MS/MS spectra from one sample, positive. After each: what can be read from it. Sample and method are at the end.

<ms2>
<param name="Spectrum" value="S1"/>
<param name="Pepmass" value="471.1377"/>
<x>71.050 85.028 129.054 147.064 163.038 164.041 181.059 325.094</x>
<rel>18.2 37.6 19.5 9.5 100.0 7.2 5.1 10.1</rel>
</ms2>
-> Reads as metal adduct ion. (p = 0.58). RT 358 s.

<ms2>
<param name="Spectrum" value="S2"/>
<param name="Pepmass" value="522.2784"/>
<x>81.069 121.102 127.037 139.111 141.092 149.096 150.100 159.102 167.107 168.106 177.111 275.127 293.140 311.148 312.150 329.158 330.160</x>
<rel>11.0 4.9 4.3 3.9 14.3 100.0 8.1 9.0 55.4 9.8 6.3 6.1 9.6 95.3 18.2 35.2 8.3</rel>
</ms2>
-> Best ion formula, uncertain: C26H40N3O8+. The call may need more than this one scan. (p = 0.59). RT 437 s.
Peaks: 81.069 C6H9+ | 121.102 C9H13+ | 141.092 C8H13O2+ | 149.096 C10H13O+ | 159.102 C8H15O3+ | 167.107 C10H15O2+ | 177.111 C8H17O4+ | 293.140 C16H21O5+ | 329.158 C16H25O7+

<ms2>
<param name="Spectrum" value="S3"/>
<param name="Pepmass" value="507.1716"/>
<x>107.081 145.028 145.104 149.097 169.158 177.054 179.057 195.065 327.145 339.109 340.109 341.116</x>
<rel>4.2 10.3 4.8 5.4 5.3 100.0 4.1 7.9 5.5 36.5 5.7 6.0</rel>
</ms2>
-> C21H31O14+; most likely C21H30O14 as [M+H]+. No structure assigned. (p = 0.84). RT 462 s.
Peaks: 145.028 C9H5O2+ | 149.097 C10H13O+ | 169.158 C11H21O+ | 177.054 C10H9O3+ | 195.065 C10H11O4+ | 327.145 C16H23O7+ | 339.109 C16H19O8+

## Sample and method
Source: Eremophila obovata
Instrument: micrOTOF-Q II
Preparation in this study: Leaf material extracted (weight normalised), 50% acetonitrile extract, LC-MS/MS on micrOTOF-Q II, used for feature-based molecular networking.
Phylogenetic clade: h10
Setting: eremean
Material: leaf extract
Study: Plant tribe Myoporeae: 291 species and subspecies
